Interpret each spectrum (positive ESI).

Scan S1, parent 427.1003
427.101 ... 89 = C20H20NaO9+ precursor
425.132 ... 6
408.179 ... 4
346.783 ... 5
337.069 ... 4
306.099 ... 16
303.051 ... 6 = C15H11O7+
284.057 ... 5
269.107 ... 4
253.066 ... 6 = C10H14NaO6+
252.070 ... 15
251.149 ... 5
251.066 ... 100 = C14H12NaO3+
184.079 ... 6
156.010 ... 8
Annotation: Best ion formula, uncertain: C20H20NaO9+. Estimated probability 0.53. Eluted at 3.0 min.

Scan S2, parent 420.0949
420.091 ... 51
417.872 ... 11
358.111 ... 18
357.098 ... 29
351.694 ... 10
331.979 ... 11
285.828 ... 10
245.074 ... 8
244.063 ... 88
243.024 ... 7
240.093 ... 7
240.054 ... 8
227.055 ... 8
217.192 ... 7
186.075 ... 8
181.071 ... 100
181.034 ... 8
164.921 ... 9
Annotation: Ranked ion formulas (unconfirmed): C23H16F2N3OS+ 0.89. The first would be C23H15F2N3OS as [M+H]+. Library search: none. Eluted at 1.9 min.

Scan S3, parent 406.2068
325.075 ... 6
322.074 ... 9
309.187 ... 5 = C14H29O7+
285.145 ... 5
265.081 ... 6
213.147 ... 5 = C12H21O3+
196.143 ... 13
195.136 ... 100 = C12H19O2+
189.121 ... 5
178.130 ... 6
177.127 ... 23 = C12H17O+
163.075 ... 5 = C10H11O2+
162.115 ... 5
159.109 ... 5
159.029 ... 6 = C6H7O5+
136.118 ... 5
135.114 ... 13
133.098 ... 6 = C10H13+
Annotation: C18H32NO9+; most likely C18H28O9 as [M+NH4]+. No structure assigned. Estimated probability 0.77. Eluted at 2.9 min.

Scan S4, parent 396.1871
361.148 ... 8 = C16H25O9+
343.139 ... 19 = C16H23O8+
291.988 ... 7
269.970 ... 8
220.136 ... 7
202.008 ... 8
201.058 ... 10 = C5H13O8+
194.070 ... 11
185.115 ... 100 = C10H17O3+
185.083 ... 8
182.078 ... 8
168.120 ... 8
168.066 ... 7 = C8H10NO3+
167.105 ... 63 = C10H15O2+
167.027 ... 8
155.102 ... 7
141.010 ... 8
139.109 ... 26 = C9H15O+
Annotation: Best ion formula, uncertain: C16H30NO10+. This scan alone may not settle the call. Estimated probability 0.73. Eluted at 1.4 min.

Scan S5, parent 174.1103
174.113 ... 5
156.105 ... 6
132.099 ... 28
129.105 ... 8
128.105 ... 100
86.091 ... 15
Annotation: Precursor loses C2H2O to 132.099, CH2O2 to 128.105. No formula scored well. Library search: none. Eluted at 2.4 min.

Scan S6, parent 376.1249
374.135 ... 10
349.995 ... 11
336.017 ... 9
286.034 ... 7
277.067 ... 6 = C14H13O6+
274.899 ... 10
226.038 ... 7
207.056 ... 6
196.057 ... 13 = C9H10NO4+
184.068 ... 10
183.063 ... 100 = C9H11O4+
182.052 ... 7
165.055 ... 11 = C9H9O3+
159.021 ... 6
149.059 ... 30 = C9H9O2+
137.061 ... 8
121.025 ... 12
85.019 ... 7
Annotation: Best ion formula, uncertain: C15H22NO10+. Estimated probability 0.53. Eluted at 1.0 min.

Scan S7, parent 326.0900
301.048 ... 7
297.995 ... 12
283.037 ... 12
279.894 ... 6
255.035 ... 5
247.055 ... 8
196.145 ... 10
181.078 ... 9
167.053 ... 6 = C5H11O6+
163.000 ... 14
161.063 ... 9
150.055 ... 39 = C8H8NO2+
138.056 ... 8
133.045 ... 5
132.043 ... 100 = C8H6NO+
131.993 ... 6 = C3H2NO5+
122.018 ... 9
113.022 ... 11 = C5H5O3+
Annotation: Best ion formula, uncertain: C14H16NO8+. This scan alone may not settle the call. Estimated probability 0.64. Eluted at 1.6 min.

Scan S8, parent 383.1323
383.129 ... 100 = C16H24NaO9+ precursor
381.075 ... 9
331.212 ... 7
319.979 ... 10
270.113 ... 10
229.070 ... 7 = C10H13O6+
209.117 ... 28 = C12H17O3+
208.102 ... 15
207.099 ... 90 = C10H16NaO3+
207.061 ... 23 = C9H12NaO4+
205.089 ... 7
204.103 ... 8
199.011 ... 13
171.128 ... 9
165.114 ... 7
161.047 ... 7
145.001 ... 7
116.067 ... 16
Annotation: Best ion formula, uncertain: C16H24NaO9+. Another ion of the same compound would help confirm this. Estimated probability 0.71. Eluted at 2.3 min.

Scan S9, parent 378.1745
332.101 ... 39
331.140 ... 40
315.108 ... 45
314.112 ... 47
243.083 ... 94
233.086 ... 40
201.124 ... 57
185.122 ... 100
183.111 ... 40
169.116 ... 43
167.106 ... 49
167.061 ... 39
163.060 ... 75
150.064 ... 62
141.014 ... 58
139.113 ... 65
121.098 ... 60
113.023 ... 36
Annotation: Best ion formula, uncertain: C16H28NO9+. This scan alone may not settle the call. Eluted at 2.4 min.

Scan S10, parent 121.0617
121.061 ... 100 = C3H9N2O3+ precursor
106.081 ... 5
103.049 ... 6 = C3H7N2O2+
94.069 ... 5
93.066 ... 13 = C2H9N2O2+
Annotation: C3H9N2O3+; most likely C3H8N2O3 as [M+H]+. No structure assigned. This scan alone may not settle the call. Estimated probability 0.82. Eluted at 0.4 min.

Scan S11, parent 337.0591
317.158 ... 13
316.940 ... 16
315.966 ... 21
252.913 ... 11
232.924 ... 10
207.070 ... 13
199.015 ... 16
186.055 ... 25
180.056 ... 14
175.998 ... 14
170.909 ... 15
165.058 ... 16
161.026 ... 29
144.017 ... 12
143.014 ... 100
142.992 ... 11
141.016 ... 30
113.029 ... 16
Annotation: Precursor loses C6H8O6 to 161.026. Ranked ion formulas (unconfirmed): C13H13N4O5S+ 0.23. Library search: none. Eluted at 1.1 min.

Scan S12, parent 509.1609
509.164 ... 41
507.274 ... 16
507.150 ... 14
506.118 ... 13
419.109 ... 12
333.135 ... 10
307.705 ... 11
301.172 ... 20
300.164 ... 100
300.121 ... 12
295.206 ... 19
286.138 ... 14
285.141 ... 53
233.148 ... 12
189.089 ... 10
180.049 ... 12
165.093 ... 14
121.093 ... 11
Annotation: Best ion formula, uncertain: C22H30NaO12+. Another ion of the same compound would help confirm this. Eluted at 2.7 min.

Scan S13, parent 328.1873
326.200 ... 8
310.175 ... 13 = C15H24N3O4+
286.186 ... 9
283.184 ... 9
282.178 ... 32 = C14H24N3O3+
251.129 ... 18
211.105 ... 9 = C10H15N2O3+
197.090 ... 64 = C9H13N2O3+
184.115 ... 8
183.109 ... 31
170.097 ... 18
169.095 ... 100 = C8H13N2O2+
155.114 ... 12
142.104 ... 13
141.100 ... 48 = C7H13N2O+
115.045 ... 9
86.092 ... 8
85.022 ... 8
Annotation: C15H26N3O5+; most likely C15H25N3O5 as [M+H]+. No structure assigned. Estimated probability 0.77. Eluted at 2.6 min.

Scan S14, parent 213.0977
213.096 ... 17 = C8H13N4O3+ precursor
186.107 ... 6
185.102 ... 100 = C7H13N4O2+
170.077 ... 33
169.068 ... 5
168.073 ... 4
167.121 ... 4
127.083 ... 7
124.082 ... 5
Annotation: [M+H]+ of C8H12N4O3; best candidate, uncertain: CN(C=O)c1c(N)n(C)c(=O)n(C)c1=O. This scan alone may not settle the call. Estimated probability 0.58. Eluted at 1.0 min.
Structure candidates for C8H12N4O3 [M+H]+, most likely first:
CN(C=O)c1c(N)n(C)c(=O)n(C)c1=O (0.58)
other (0.42)

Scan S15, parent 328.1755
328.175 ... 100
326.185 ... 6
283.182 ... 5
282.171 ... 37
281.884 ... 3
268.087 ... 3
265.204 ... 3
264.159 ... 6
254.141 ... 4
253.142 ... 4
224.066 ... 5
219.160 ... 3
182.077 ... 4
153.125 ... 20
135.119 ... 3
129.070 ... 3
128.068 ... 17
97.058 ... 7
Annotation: Precursor loses CH2O2 + H2O to 264.159, C2H5NO2 to 253.142. No formula scored well. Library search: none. Eluted at 2.5 min.

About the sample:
Sample origin: Homo sapiens
Acquired on: maXis
Study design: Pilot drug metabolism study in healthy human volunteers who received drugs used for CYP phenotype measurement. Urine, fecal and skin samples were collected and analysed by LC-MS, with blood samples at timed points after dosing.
Clinical group: healthy
Material: urine
Dataset: DrugMetabolism
